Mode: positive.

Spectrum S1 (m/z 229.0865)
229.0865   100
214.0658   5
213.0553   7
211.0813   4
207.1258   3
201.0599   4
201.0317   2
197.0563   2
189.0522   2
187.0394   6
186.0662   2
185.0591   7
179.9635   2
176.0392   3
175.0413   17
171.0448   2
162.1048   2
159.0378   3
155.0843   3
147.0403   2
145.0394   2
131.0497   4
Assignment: Composition C14H13O3+; not identified further. RT 8.3 min.

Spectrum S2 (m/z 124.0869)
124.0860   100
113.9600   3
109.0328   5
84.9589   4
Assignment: Best ion formula, uncertain: C6H10N3+. RT 8.4 min.

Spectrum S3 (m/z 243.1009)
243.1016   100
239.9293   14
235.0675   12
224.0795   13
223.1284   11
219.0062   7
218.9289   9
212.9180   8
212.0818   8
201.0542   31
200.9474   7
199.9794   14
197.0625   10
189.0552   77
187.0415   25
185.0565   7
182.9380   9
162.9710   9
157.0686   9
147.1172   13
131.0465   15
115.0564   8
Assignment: Composition C15H15O3+; not identified further. RT 8.4 min.

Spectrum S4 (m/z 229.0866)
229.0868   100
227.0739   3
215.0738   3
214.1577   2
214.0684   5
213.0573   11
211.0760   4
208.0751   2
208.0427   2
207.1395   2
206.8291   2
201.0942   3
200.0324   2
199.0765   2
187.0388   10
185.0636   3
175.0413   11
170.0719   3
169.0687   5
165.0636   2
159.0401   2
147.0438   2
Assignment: Composition C14H13O3+; not identified further. RT 8.5 min.

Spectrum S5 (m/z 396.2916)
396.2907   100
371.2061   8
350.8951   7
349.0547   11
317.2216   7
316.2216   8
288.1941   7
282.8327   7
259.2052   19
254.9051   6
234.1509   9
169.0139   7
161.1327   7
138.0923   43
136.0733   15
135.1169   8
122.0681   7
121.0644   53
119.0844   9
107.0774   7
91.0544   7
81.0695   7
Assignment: Likely formula C26H37NO2 ([M+H]+, ion C26H38NO2+). RT 8.5 min.
Peak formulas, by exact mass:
m/z 81.0695 C6H9+
m/z 91.0544 C7H7+
m/z 119.0844 C9H11+
m/z 121.0644 C8H9O+
m/z 135.1169 C10H15+
m/z 138.0923 C8H12NO+
m/z 161.1327 C12H17+
m/z 259.2052 C18H27O+ (C8H11NO lost)
m/z 288.1941 C18H26NO2+ (C8H12 lost)
m/z 396.2907 C26H38NO2+ precursor

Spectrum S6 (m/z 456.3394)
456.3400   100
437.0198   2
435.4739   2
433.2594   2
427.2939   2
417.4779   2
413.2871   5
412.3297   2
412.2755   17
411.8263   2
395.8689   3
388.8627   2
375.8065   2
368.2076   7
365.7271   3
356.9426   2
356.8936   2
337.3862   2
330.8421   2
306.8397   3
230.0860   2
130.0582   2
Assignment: Likely ethyl violet, CCN(CC)c1ccc(C(=C2C=CC(=[N+](CC)CC)C=C2)c2ccc(N(CC)CC)cc2)cc1 (C31H42N3, [M]+). RT 8.5 min.

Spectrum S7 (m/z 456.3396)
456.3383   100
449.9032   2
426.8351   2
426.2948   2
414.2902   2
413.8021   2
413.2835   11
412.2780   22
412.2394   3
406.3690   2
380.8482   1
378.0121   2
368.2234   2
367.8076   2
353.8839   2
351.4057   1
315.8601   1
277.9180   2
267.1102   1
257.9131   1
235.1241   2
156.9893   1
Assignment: Likely formula C31H42N3 ([M]+, ion C31H42N3+). RT 8.5 min.
Possible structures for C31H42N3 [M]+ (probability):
ethyl violet, CCN(CC)c1ccc(C(=C2C=CC(=[N+](CC)CC)C=C2)c2ccc(N(CC)CC)cc2)cc1 (49%)
none of these (51%)
Peak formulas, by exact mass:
m/z 235.1241 C16H15N2+
m/z 412.2780 C28H34N3+ (C3H8 lost)
m/z 414.2902 C28H36N3+ (C3H6 lost)
m/z 456.3383 C31H42N3+ precursor

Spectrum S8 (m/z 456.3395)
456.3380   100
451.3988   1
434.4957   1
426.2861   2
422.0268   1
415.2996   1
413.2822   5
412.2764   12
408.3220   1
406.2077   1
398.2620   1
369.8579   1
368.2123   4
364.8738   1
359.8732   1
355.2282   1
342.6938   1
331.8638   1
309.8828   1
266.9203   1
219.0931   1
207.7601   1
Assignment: Likely formula C31H42N3 ([M]+, ion C31H42N3+). RT 8.5 min.
Possible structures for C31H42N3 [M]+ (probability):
ethyl violet, CCN(CC)c1ccc(C(=C2C=CC(=[N+](CC)CC)C=C2)c2ccc(N(CC)CC)cc2)cc1 (49%)
none of these (51%)
Peak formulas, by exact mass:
m/z 219.0931 C15H11N2+
m/z 398.2620 C27H32N3+ (C4H10 lost)
m/z 412.2764 C28H34N3+ (C3H8 lost)
m/z 426.2861 C29H36N3+ (C2H6 lost)
m/z 456.3380 C31H42N3+ precursor

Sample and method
Organism: Citrus sinensis
Acquired on: maXis 4G
Preparation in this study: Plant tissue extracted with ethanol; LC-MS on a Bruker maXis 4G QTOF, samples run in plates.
Sample: health: Sick; genotype: rootstock: Sour Orange; hlb disease rating: 4.5; material: Budwood; strain: Parson Brown
Title: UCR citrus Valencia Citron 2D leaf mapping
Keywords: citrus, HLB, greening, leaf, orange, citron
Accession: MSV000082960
